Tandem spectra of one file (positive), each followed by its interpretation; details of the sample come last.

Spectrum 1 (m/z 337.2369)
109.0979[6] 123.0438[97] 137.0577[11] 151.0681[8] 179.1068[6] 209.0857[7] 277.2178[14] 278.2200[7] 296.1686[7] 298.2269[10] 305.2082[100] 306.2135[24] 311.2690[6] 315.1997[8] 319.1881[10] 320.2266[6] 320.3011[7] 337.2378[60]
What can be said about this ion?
Best ion formula, uncertain: C20H33O4+. Eluted at 7.6 min.

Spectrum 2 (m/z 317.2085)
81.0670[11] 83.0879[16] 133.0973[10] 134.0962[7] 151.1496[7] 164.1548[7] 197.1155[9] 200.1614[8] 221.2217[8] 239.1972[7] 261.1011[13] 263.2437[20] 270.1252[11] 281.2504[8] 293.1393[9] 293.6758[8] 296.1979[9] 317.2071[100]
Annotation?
Ion formula C18H30NaO3+; adduct and structure open. Another ion of the same compound would help confirm this. Eluted at 7.6 min.

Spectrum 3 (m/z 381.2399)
81.0686[2] 83.0873[3] 87.0459[2] 95.0882[2] 97.1021[4] 111.1170[3] 112.9992[23][CH6O4P+] 137.1351[5] 139.1464[3] 169.0258[100][C4H10O5P+] 170.0275[8] 175.1495[2] 193.1992[4] 269.2450[20] 341.1298[2] 355.2151[3] 356.2208[3] 381.2407[18][C18H38O6P+ precursor]
Identity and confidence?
Likely formula C18H37O6P ([M+H]+, ion C18H38O6P+). This scan alone may not settle the call. Eluted at 7.6 min.
Structure candidates, most likely first: C=CCOCC(COCCCCCCCCCCC)OCP(=O)(O)O as [M+H]+: 0.15; Tri(butoxyethyl)phosphate, CCCCOCCOP(=O)(OCCOCCCC)OCCOCCCC as [M+H-H2O]+: 0.04; 3-[hydroxy(methoxy)phosphoryl]oxypropyl tetradecanoate, CCCCCCCCCCCCCC(=O)OCCCOP(=O)(O)OC as [M+H]+: 0.03; something else: 0.78

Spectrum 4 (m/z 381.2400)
75.0429[5] 83.0852[5][C6H11+] 87.0474[3] 95.0870[2] 97.1011[5][C7H13+] 111.1197[5] 112.9999[22][CH6O4P+] 113.1333[2] 139.0163[4] 169.0261[100][C4H10O5P+] 170.0275[7] 193.1938[2] 239.1531[1] 251.2339[1] 269.2143[2] 269.2466[19][C17H33O2+ (CH5O4P lost)] 321.2372[2] 381.2403[19][C18H38O6P+ precursor]
Best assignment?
Likely formula C18H37O6P ([M+H]+, ion C18H38O6P+). This scan alone may not settle the call. Eluted at 7.6 min.
Structure candidates, most likely first: C=CCOCC(COCCCCCCCCCCC)OCP(=O)(O)O as [M+H]+: 0.15; Tri(butoxyethyl)phosphate, CCCCOCCOP(=O)(OCCOCCCC)OCCOCCCC as [M+H-H2O]+: 0.04; 3-[hydroxy(methoxy)phosphoryl]oxypropyl tetradecanoate, CCCCCCCCCCCCCC(=O)OCCCOP(=O)(O)OC as [M+H]+: 0.03; something else: 0.78

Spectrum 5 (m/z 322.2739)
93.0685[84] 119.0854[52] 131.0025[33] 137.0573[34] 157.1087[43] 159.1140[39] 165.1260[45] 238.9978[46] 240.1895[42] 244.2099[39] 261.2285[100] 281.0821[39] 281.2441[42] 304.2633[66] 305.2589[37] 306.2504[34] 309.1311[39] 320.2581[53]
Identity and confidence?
Ion formula C20H36NO2+; adduct and structure open. Eluted at 7.6 min.

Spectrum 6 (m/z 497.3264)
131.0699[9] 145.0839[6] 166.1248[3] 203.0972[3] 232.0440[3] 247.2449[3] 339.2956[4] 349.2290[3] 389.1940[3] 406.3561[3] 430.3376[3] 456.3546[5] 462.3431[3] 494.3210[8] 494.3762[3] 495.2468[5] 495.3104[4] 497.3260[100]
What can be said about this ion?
Unknown. Eluted at 7.7 min.

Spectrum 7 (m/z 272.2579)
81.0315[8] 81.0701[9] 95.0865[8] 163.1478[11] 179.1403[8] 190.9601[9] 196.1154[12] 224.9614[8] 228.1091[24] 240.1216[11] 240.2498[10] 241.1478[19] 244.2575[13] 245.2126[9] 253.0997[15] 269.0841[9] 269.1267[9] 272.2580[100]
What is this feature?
Best ion formula, uncertain: C16H34NO2+. Some main peaks are unassigned, so the spectrum may be mixed. Eluted at 7.7 min.

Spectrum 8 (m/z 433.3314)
85.0661[5] 112.9993[4] 135.1183[5] 147.1168[4][C11H15+] 149.1315[10][C11H17+] 161.1340[15] 255.2128[16] 271.2066[5][C19H27O+ (C8H18O3 lost)] 273.2201[50][C19H29O+ (C8H16O3 lost)] 274.2291[7][C19H30O+•] 355.2052[4] 357.2864[4] 397.3128[5] 414.3060[5] 415.3193[27][C27H43O3+ (H2O lost)] 416.3202[4] 431.3156[16] 433.3300[100][C27H45O4+ precursor]
Best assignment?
Ion formula C27H45O4+; adduct and structure open. This scan alone may not settle the call. Eluted at 7.7 min.
Structure candidates for C27H44O4 [M+H]+, most likely first: CC1COC(C2(O)OC3CC4C5CCC6CC(O)CCC6(C)C5CCC4(C)C3C2C)C1: 0.10; CC1C2C(CC3C4CCC5CC(O)CCC5(C)C4C(O)CC32C)OC12CCC(C)(C)O2: 0.04; Digalogenin, CC1CCC2(OC1)OC1C(O)C3C4CCC5CC(O)CCC5(C)C4CCC3(C)C1C2C: 0.04; CC1COC2(OC3CC4C5CCC6CC(O)CCC6(C)C5CCC4(C)C3C2C)C1CO: 0.04; CC1CCC2(OC1)OC1CC3C4CCC5CCCC(O)C5(C)C4CC(O)C3(C)C1C2C: 0.03; something else: 0.75

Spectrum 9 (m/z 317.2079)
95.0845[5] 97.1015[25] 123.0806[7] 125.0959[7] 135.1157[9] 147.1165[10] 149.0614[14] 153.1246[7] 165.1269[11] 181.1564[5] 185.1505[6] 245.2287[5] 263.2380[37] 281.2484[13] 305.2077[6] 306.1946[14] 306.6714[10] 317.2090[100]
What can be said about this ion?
Ion formula C18H30NaO3+; adduct and structure open. Another ion of the same compound would help confirm this. Eluted at 7.7 min.

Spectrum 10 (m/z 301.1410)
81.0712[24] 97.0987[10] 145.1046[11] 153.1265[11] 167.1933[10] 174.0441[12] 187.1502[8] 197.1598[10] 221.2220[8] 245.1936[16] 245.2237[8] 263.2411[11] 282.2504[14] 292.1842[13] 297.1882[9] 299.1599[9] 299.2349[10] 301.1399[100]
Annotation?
Best ion formula, uncertain: C16H22NaO4+. Eluted at 7.7 min.

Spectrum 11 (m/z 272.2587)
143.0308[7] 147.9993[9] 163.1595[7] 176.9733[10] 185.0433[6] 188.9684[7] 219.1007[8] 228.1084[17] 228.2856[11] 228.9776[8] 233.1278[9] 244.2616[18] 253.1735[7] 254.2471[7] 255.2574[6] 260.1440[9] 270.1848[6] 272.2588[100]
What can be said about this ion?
Best ion formula, uncertain: C16H34NO2+. Eluted at 7.7 min.

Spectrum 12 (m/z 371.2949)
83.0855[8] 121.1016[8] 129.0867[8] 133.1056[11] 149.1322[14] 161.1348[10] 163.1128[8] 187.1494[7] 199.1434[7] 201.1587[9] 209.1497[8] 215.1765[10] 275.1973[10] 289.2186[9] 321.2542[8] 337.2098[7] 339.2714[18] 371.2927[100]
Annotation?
Best ion formula, uncertain: C25H39O2+. Eluted at 7.8 min.

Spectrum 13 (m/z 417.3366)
95.0854[7][C7H11+] 109.1014[6][C8H13+] 119.0867[6] 133.1024[6] 135.1162[5][C10H15+] 145.1051[7] 147.1181[8] 149.1319[6][C11H17+] 161.1304[8] 175.1483[11][C13H19+] 215.1794[9][C16H23+] 223.1652[8] 229.1952[9][C17H25+ (C10H20O3 lost)] 237.1879[7] 243.2089[7] 399.3238[100][C27H43O2+ (H2O lost)] 400.3307[21] 415.3181[7]
Annotation?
Ion formula C27H45O3+; adduct and structure open. This scan alone may not settle the call. Eluted at 7.8 min.

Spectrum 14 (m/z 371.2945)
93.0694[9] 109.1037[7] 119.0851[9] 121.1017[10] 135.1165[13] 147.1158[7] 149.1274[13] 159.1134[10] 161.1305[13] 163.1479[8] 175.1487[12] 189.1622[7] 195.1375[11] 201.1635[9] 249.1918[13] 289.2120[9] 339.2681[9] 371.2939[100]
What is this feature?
Ion formula C25H39O2+; adduct and structure open. Eluted at 7.8 min.

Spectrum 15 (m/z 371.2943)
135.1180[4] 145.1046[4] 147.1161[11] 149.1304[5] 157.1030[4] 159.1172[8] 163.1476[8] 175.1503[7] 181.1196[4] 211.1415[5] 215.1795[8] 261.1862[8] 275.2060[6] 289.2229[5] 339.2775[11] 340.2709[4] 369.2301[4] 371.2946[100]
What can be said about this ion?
Ion formula C25H39O2+; adduct and structure open. Eluted at 7.8 min.

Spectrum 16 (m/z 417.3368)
109.1034[7] 121.1050[6] 133.1026[6] 147.1178[8] 159.1175[6][C12H15+] 161.1350[7] 163.1460[5] 175.1471[16][C13H19+] 189.1613[6] 203.1814[5] 215.1797[9][C16H23+] 217.1935[7] 237.1855[7][C15H25O2+ (C12H20O lost)] 257.2230[6] 317.2436[5] 399.3260[100][C27H43O2+ (H2O lost)] 400.3268[26] 415.3263[5]
Best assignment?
Ion formula C27H45O3+; adduct and structure open. This scan alone may not settle the call. Eluted at 7.8 min.

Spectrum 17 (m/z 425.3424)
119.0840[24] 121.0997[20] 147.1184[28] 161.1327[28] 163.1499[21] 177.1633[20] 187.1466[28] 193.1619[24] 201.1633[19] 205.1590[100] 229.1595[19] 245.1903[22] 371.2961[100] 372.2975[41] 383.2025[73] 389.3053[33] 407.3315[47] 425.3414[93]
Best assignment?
Best ion formula, uncertain: C29H45O2+. This scan alone may not settle the call. Eluted at 7.8 min.

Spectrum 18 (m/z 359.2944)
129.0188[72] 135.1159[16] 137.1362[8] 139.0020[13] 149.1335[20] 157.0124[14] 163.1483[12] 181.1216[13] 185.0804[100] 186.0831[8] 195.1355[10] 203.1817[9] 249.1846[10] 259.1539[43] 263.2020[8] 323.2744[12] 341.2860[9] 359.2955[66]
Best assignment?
Ion formula C24H39O2+; adduct and structure open. This scan alone may not settle the call. Some main peaks are unassigned, so the spectrum may be mixed. Eluted at 7.8 min.

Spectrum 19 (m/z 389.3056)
121.1017[7][C9H13+] 135.1176[8][C10H15+] 147.1168[20][C11H15+] 149.1320[6][C11H17+] 163.1450[7] 175.1507[7] 187.1448[5] 211.1468[5] 215.1792[13][C16H23+ (C9H18O3 lost)] 235.1714[8] 243.2117[7] 261.1845[6][C17H25O2+ (C8H16O lost)] 263.1980[5] 275.2033[7] 339.2679[11][C24H35O+ (CH6O2 lost)] 371.2939[100][C25H39O2+ (H2O lost)] 372.2967[25] 389.3075[9][C25H41O3+ precursor]
Annotation?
Likely formula C25H40O3 ([M+H]+, ion C25H41O3+). This scan alone may not settle the call. Eluted at 7.8 min.
Structure candidates for C25H40O3 [M+H]+, most likely first: COC(=O)CCC(C)C1CCC2C3CC=C4CC(O)CCC4(C)C3CCC12C: 0.09; COC(=O)CCC(C)C1CCC2C3CCC4C=CCCC4(C)C3CC(O)C12C: 0.04; something else: 0.87

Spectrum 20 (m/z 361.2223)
109.1001[2] 111.0084[6][C5H3O3+] 121.1000[3] 129.0184[95][C5H5O4+] 130.0223[4] 135.1162[4][C10H15+] 139.0016[14] 149.1338[5] 157.0135[12][C6H5O5+] 185.0807[100][C9H13O4+ (C9H20O3 lost)] 186.0845[7] 203.0878[3] 213.0728[3] 259.1549[50][C13H23O5+ (C5H10O2 lost)] 260.1562[4] 323.2675[2] 341.2839[4] 359.2932[12]
What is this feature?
Likely Tributyl citrate, CCCCOC(=O)CC(O)(CC(=O)OCCCC)C(=O)OCCCC (C18H32O7, [M+H]+). Class: Carboxylic acids and derivatives. Eluted at 7.8 min.
Structure candidates for C18H32O7 [M+H]+, most likely first: Tributyl citrate, CCCCOC(=O)CC(O)(CC(=O)OCCCC)C(=O)OCCCC: 0.86; something else: 0.14

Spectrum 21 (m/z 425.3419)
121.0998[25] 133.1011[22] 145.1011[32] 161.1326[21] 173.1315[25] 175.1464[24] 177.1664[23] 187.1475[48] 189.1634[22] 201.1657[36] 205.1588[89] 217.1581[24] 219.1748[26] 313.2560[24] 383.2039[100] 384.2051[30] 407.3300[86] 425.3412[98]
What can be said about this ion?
Likely formula C29H44O2 ([M+H]+, ion C29H45O2+). Eluted at 7.8 min.

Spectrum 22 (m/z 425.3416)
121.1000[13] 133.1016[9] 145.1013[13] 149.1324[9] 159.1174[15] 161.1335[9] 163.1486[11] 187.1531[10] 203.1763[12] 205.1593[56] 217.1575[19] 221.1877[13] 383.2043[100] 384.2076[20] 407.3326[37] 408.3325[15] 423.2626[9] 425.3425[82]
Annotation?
Best ion formula, uncertain: C29H45O2+. This scan alone may not settle the call. Eluted at 7.9 min.

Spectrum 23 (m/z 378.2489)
113.0004[3] 129.0183[100][C5H5O4+] 139.0000[16] 147.0298[5] 157.0126[11][C6H5O5+] 169.0275[4] 185.0185[4] 185.0804[77][C9H13O4+ (C9H23NO3 lost)] 186.0816[8] 187.0853[3] 214.0802[3] 259.1537[94][C13H23O5+ (C5H13NO2 lost)] 260.1566[17] 287.1513[11] 361.1903[4] 361.2225[38][C18H33O7+ (NH3 lost)] 362.1929[2] 362.2279[9]
Which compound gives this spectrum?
Likely Tributyl citrate, CCCCOC(=O)CC(O)(CC(=O)OCCCC)C(=O)OCCCC (C18H32O7, [M+NH4]+). Eluted at 7.9 min.
Structure candidates for C18H32O7 [M+NH4]+, most likely first: Tributyl citrate, CCCCOC(=O)CC(O)(CC(=O)OCCCC)C(=O)OCCCC: 0.70; dibutyl 2-(1-butylperoxyethenyl)-2-hydroxybutanedioate, C=C(OOCCCC)C(O)(CC(=O)OCCCC)C(=O)OCCCC: 0.08; tris(2-methylpropyl) 2-hydroxypropane-1,2,3-tricarboxylate, CC(C)COC(=O)CC(O)(CC(=O)OCC(C)C)C(=O)OCC(C)C: 0.07; CCCCOC(=O)CC(O)(CC(=O)OCC(C)C)C(=O)OCCCC: 0.04; tributyl 1-hydroxypropane-1,2,3-tricarboxylate, CCCCOC(=O)CC(C(=O)OCCCC)C(O)C(=O)OCCCC: 0.03; something else: 0.08

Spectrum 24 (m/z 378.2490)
75.0402[4] 129.0174[70][C5H5O4+] 139.0044[6] 157.0121[13][C6H5O5+] 158.0192[10] 165.0780[5] 169.0252[12] 185.0802[88][C9H13O4+ (C9H23NO3 lost)] 186.0797[16] 245.0743[4] 259.1554[100] 259.1960[4] 260.1541[20] 269.1351[5] 287.1461[15] 324.1019[5] 361.2219[46][C18H33O7+ (NH3 lost)] 376.2534[6]
What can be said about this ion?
Best ion formula, uncertain: C18H36NO7+. Another ion of the same compound would help confirm this. Eluted at 7.9 min.

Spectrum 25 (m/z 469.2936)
83.0847[8][C6H11+] 97.1036[7] 98.9826[17] 109.1011[4] 116.9946[4] 133.1005[4] 145.1004[4] 155.0106[100][C3H8O5P+] 173.0214[24][C3H10O6P+] 229.0463[44][C6H14O7P+] 259.2059[4] 297.2808[7] 395.2524[10] 396.2643[5] 425.3538[5] 446.3316[3] 467.3285[5] 469.2936[33][C22H46O8P+ precursor]
Identity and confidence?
Best ion formula, uncertain: C22H46O8P+. This scan alone may not settle the call. Eluted at 7.9 min.

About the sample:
Organism or sample type: Mus musculus
Instrument: Bruker impact HD (Q-TOF)
Preparation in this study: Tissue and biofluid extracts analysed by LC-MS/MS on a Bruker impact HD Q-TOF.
Sample: treatment: saline (vehicle control); time: embryonic day 17.5
Title: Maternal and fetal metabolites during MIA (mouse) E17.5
